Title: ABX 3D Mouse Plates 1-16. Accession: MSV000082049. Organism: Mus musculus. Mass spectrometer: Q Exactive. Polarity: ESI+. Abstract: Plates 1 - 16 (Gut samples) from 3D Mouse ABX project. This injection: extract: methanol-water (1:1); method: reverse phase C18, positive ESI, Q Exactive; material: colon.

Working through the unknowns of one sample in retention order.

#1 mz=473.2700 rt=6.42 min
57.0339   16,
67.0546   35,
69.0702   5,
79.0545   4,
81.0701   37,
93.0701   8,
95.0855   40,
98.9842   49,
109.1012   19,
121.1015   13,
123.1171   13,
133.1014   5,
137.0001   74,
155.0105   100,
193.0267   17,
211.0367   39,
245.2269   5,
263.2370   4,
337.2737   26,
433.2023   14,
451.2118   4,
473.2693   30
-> Small ions: 123.1171 C9H15+, 121.1015 C9H13+, 109.1012 C8H13+, 95.0855 C7H11+, 93.0701 C7H9+, 81.0701 C6H9+, 69.0702 C5H9+, 67.0546 C5H7+, 57.0339 C3H5O+.

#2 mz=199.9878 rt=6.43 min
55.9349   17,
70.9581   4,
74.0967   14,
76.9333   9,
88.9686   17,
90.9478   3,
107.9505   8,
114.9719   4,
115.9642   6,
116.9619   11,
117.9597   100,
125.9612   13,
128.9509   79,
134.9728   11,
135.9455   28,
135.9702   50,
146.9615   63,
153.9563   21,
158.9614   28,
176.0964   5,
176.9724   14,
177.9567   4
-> Likely inorganic or metal-containing ion. (p = 0.80)

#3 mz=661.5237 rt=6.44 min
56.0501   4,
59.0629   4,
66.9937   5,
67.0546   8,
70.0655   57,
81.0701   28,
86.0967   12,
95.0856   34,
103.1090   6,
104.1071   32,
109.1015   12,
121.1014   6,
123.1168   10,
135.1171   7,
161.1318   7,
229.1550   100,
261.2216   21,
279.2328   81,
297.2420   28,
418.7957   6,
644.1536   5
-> Small ions: 135.1171 C10H15+, 123.1168 C9H15+, 121.1014 C9H13+, 109.1015 C8H13+, 104.1071 C5H14NO+, 95.0856 C7H11+, 86.0967 C5H12N+, 81.0701 C6H9+, 70.0655 C4H8N+, 67.0546 C5H7+. Possible markers: 104.1071 (choline), 70.0655 (proline immonium).

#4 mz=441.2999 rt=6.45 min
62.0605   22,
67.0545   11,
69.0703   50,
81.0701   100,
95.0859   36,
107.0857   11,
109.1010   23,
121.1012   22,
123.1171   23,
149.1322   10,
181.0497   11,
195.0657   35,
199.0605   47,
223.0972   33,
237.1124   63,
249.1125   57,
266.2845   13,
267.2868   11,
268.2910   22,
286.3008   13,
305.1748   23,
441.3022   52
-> Ion C28H41O4+, likely [M+H]+ of C28H40O4; structure open. This scan alone may not settle the call. (p = 0.83).
Ranked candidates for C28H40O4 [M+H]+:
CC(C)=CCCC(C)=CCC1(CC=C(C)C)C(=O)C(CC=C(C)C)=C(O)C(C(=O)O)=C1C, p=4%
CC(=O)C1=C(O)C2(CC=C(C)C)CC(CC=C(C)C)C(C)(C)C(CC=C(C)C)(C1=O)C2=O, p=3%
CC(C)=CCC(=O)C1=C(O)C2(C)CC(CC=C(C)C)C(C)(C)C(CC=C(C)C)(C1=O)C2=O, p=3%
CC(=O)c1c(O)cc(OCC=C(C)CCC=C(C)C)c(CC=C(C)CCC=C(C)C)c1O, p=3%
other, p=87%
Fragment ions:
67.0545: C5H7+
69.0703: C5H9+
81.0701: C6H9+
95.0859: C7H11+
107.0857: C8H11+
109.1010: C8H13+
121.1012: C9H13+
123.1171: C9H15+
149.1322: C11H17+
181.0497: C9H9O4+
195.0657: C10H11O4+
223.0972: C12H15O4+
237.1124: C13H17O4+
249.1125: C14H17O4+
305.1748: C18H25O4+
441.3022: C28H41O4+ precursor

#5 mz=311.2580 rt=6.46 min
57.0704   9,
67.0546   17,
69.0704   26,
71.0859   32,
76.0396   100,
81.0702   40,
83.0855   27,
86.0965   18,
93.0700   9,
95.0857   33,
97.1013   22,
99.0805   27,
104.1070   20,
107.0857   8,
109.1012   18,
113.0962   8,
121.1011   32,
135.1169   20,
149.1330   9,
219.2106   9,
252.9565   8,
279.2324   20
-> Precursor loses CH4O to 279.2324. Small ions: 149.1330 C11H17+, 135.1169 C10H15+, 121.1011 C9H13+, 113.0962 C7H13O+, 109.1012 C8H13+, 107.0857 C8H11+, 104.1070 C5H14NO+, 99.0805 C6H11O+, 97.1013 C7H13+, 95.0857 C7H11+, 93.0700 C7H9+, 86.0965 C5H12N+, 83.0855 C6H11+, 81.0702 C6H9+, 76.0396 C2H6NO2+, 71.0859 C5H11+, 69.0704 C5H9+, 67.0546 C5H7+, 57.0704 C4H9+. Possible markers: 104.1070 (choline).

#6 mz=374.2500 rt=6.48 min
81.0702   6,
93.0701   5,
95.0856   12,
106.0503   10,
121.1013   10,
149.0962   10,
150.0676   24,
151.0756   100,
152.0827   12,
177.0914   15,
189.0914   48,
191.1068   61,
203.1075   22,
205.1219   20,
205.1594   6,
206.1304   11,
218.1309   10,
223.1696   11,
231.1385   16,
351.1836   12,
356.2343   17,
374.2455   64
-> Small ions: 149.0962 C10H13O+, 121.1013 C9H13+, 106.0503 C3H8NO3+, 95.0856 C7H11+, 93.0701 C7H9+, 81.0702 C6H9+.

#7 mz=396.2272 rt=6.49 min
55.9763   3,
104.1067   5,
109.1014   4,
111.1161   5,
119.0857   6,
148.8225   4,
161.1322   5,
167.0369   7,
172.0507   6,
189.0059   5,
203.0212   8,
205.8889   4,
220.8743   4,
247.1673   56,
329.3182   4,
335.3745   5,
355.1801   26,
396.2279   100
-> Small ions: 161.1322 C12H17+, 119.0857 C9H11+, 109.1014 C8H13+, 104.1067 C5H14NO+.

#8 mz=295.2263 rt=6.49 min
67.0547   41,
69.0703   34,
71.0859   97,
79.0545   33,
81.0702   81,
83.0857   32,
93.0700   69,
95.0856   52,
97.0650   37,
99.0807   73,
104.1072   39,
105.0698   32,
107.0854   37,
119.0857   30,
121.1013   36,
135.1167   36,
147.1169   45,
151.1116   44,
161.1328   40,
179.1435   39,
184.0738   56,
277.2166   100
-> Precursor loses H2O to 277.2166. Small ions: 161.1328 C12H17+, 147.1169 C11H15+, 135.1167 C10H15+, 121.1013 C9H13+, 119.0857 C9H11+, 107.0854 C8H11+, 105.0698 C8H9+, 104.1072 C5H14NO+, 99.0807 C6H11O+, 97.0650 C6H9O+, 95.0856 C7H11+, 93.0700 C7H9+, 83.0857 C6H11+, 81.0702 C6H9+, 79.0545 C6H7+, 71.0859 C5H11+, 69.0703 C5H9+, 67.0547 C5H7+. Possible markers: 104.1072 (choline).

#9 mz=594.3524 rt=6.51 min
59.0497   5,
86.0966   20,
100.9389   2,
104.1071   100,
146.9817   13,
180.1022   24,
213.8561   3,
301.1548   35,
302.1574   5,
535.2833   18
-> Tentatively the lipid LPC 22:4 (C30H54NO7P, [M+Na]+). (p = 0.58).
Fragment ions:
59.0497: C3H7O+
86.0966: C5H12N+
104.1071: C5H14NO+
146.9817: C2H5NaO4P+
180.1022: C10H14NO2+
301.1548: C13H27NaO4P+

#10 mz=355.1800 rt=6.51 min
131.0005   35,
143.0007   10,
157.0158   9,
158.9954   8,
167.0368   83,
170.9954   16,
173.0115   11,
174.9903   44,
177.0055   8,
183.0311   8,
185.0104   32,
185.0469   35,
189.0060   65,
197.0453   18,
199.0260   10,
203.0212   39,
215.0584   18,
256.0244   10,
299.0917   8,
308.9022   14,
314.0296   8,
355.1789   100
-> No confident match or formula.

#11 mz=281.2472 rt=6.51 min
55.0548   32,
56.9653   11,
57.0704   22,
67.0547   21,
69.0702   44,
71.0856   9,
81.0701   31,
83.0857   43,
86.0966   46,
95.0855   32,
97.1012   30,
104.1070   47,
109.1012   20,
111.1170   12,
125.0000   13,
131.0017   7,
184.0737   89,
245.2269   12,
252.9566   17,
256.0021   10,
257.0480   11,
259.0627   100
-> Precursor loses 2 H2O to 245.2269. Small ions: 111.1170 C8H15+, 109.1012 C8H13+, 97.1012 C7H13+, 95.0855 C7H11+, 83.0857 C6H11+, 81.0701 C6H9+, 71.0856 C5H11+, 69.0702 C5H9+, 67.0547 C5H7+, 57.0704 C4H9+, 55.0548 C4H7+.

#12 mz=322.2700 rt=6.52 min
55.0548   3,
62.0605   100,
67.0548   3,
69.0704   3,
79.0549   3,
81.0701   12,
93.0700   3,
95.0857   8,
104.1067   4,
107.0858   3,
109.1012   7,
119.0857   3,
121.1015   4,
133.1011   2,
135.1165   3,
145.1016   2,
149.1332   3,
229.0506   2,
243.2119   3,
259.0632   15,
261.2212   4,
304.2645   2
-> Small ions: 109.1012 C8H13+, 95.0857 C7H11+, 81.0701 C6H9+, 62.0605 C2H8NO+.

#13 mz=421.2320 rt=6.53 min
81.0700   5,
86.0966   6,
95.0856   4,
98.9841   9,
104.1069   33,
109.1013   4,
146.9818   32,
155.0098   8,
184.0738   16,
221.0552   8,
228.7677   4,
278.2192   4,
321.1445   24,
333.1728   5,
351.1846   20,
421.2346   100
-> Small ions: 109.1013 C8H13+, 104.1069 C5H14NO+, 95.0856 C7H11+, 86.0966 C5H12N+, 81.0700 C6H9+. Possible markers: 104.1069 (choline).

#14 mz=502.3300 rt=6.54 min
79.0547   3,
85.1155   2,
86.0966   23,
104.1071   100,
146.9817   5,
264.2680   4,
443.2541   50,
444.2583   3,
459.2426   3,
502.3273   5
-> Ion C24H50NNaO6P+, likely [M+Na]+ of C24H50NO6P; structure open. Likely class: Glycerophospholipids. (p = 1.00).
Fragment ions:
86.0966: C5H12N+
104.1071: C5H14NO+
146.9817: C2H5NaO4P+
443.2541: C21H41NaO6P+ (C3H9N lost)
502.3273: C24H50NNaO6P+ precursor

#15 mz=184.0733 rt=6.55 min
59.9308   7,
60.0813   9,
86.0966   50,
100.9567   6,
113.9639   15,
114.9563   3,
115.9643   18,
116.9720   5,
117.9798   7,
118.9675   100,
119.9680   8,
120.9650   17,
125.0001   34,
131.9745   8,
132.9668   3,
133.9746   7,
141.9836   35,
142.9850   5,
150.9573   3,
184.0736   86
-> Ion formula C5H15NO4P+; adduct and structure open. Possibly formed in the source. Some main peaks are unassigned, so the spectrum may be mixed.
